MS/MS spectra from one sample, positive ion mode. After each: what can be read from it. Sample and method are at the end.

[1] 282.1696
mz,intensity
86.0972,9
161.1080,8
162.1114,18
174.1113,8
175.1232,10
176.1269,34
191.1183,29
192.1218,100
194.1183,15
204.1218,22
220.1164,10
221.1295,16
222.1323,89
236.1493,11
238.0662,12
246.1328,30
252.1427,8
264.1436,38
Best ion formula, uncertain: C15H24NO4+. This ion alone may not settle the call. Eluted at 525 s.

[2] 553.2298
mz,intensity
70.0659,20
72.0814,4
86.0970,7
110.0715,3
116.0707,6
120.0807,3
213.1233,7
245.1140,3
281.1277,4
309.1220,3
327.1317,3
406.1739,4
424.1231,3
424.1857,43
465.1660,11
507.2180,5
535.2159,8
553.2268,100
By mass alone: 116.0707 C5H10NO2+, 110.0715 C5H8N3+, 86.0970 C5H12N+, 72.0814 C4H10N+, 70.0659 C4H8N+. No confident formula. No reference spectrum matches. Eluted at 524 s.

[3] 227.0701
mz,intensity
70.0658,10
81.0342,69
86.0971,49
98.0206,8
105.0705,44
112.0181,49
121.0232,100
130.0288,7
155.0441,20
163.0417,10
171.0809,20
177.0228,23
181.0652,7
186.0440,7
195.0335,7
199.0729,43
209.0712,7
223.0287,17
By mass alone: 105.0705 C8H9+, 86.0971 C5H12N+, 81.0342 C5H5O+, 70.0658 C4H8N+. No confident formula. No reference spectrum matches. Eluted at 525 s.

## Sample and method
Source given for the study: cereal vinegar sediment (food)
Instrument: Q Exactive HF-X
Material: cereal vinegar sediment
Method: positive mode, HSS T3, Q Exactive HF-X
Extract: 80% methanol
Data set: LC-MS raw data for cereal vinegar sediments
